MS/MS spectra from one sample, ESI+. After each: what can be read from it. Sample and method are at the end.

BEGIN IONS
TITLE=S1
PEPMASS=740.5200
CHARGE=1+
81.0701 23 C6H9+
83.0856 5 C6H11+
93.0699 7 C7H9+
95.0855 11 C7H11+
109.1011 8 C8H13+
117.1491 5
120.9661 25
123.0464 4
164.0086 36 C2H8NNaO4P+
294.2819 4
306.2854 4
444.9596 4
490.7231 5
551.5057 6 C35H67O4+
599.5031 100 C37H68NaO4+
697.4740 8
740.5163 8 precursor
END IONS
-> Likely the lipid PE 34:1 (C39H76NO8P, [M+Na]+). Elutes at 1198 s.

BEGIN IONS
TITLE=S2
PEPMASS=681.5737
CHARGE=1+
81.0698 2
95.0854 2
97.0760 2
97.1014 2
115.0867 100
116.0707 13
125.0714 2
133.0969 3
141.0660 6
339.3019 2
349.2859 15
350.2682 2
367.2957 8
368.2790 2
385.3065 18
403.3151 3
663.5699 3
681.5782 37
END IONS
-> By mass alone: 141.0660 C6H9N2O2+, 116.0707 C5H10NO2+, 115.0867 C5H11N2O+. Formula: undetermined. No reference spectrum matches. Elutes at 1203 s.

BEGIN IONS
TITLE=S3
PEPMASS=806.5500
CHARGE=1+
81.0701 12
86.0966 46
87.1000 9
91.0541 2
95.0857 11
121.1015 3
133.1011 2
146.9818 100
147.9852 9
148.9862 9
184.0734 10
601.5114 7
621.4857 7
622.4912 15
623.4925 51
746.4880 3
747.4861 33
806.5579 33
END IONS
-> Tentatively the lipid PC 36:4 (C44H80NO8P, [M+Na]+). What was isolated is the M+2 isotope of that ion. Elutes at 1208 s.

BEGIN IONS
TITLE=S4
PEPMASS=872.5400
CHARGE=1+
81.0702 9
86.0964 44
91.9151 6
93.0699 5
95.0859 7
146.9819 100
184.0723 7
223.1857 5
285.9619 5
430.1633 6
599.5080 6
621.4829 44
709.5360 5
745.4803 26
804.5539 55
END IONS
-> By mass alone: 95.0859 C7H11+, 86.0964 C5H12N+, 81.0702 C6H9+. Formula: undetermined. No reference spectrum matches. Elutes at 1212 s.

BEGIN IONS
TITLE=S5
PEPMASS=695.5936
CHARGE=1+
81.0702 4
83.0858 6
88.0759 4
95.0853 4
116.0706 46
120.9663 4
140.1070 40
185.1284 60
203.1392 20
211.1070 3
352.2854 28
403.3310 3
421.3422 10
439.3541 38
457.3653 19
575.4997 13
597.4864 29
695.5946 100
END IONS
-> By mass alone: 116.0706 C5H10NO2+, 95.0853 C7H11+, 88.0759 C4H10NO+, 83.0858 C6H11+, 81.0702 C6H9+. Tentative formulas, best first: C41H79N2O6+ (95% of fragment height). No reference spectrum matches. Elutes at 1223 s.

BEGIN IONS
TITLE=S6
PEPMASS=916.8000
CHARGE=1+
79.0545 27 C6H7+
81.0701 83 C6H9+
83.0857 33 C6H11+
93.0701 48 C7H9+
95.0856 100 C7H11+
97.1014 23 C7H13+
107.0858 13 C8H11+
109.1013 40 C8H13+
119.0857 14 C9H11+
121.1013 40 C9H13+
123.1171 14 C9H15+
135.1171 37 C10H15+
147.1171 14 C11H15+
149.1326 14 C11H17+
261.2221 39 C18H29O+
599.5059 77 C39H67O4+
601.5197 77 C39H69O4+
603.5321 64
END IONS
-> Ion formula probably C57H106NO7+. Elutes at 1228 s.

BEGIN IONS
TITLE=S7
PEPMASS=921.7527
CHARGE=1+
81.0701 12 C6H9+
83.0857 3 C6H11+
93.0703 3 C7H9+
95.0856 10 C7H11+
95.0916 2
109.1010 4 C8H13+
121.1011 4 C9H13+
133.1015 2 C10H13+
227.8917 2
262.9596 3
319.2252 8 C18H32NaO3+
637.4741 3
639.4955 9 C39H68NaO5+
641.5096 5 C39H70NaO5+
921.7505 100 precursor
END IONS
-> Ion formula probably C57H102NaO7+. Elutes at 1236 s.

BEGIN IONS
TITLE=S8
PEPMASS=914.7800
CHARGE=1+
79.0546 21 C6H7+
81.0701 96 C6H9+
83.0857 26 C6H11+
93.0701 37 C7H9+
95.0856 86 C7H11+
107.0856 25 C8H11+
109.1012 44 C8H13+
121.1013 46 C9H13+
123.1169 30 C9H15+
133.1009 28 C10H13+
135.1168 30 C10H15+
147.1169 22 C11H15+
149.1327 25 C11H17+
279.2315 22 C18H31O2+
599.5038 57 C39H67O4+
601.5190 100 C39H69O4+
615.4990 91 C39H67O5+
617.5134 83 C39H69O5+
END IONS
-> Ion formula probably C57H104NO7+. Elutes at 1237 s.

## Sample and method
Organism: Serratia plymuthica
Mass spectrometer: Q-Exactive
Preparation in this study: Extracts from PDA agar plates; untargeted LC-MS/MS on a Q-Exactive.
Medium: PDA agar
Treatment: monoculture
Data set: Fusarium - Serratia Interaction
MassIVE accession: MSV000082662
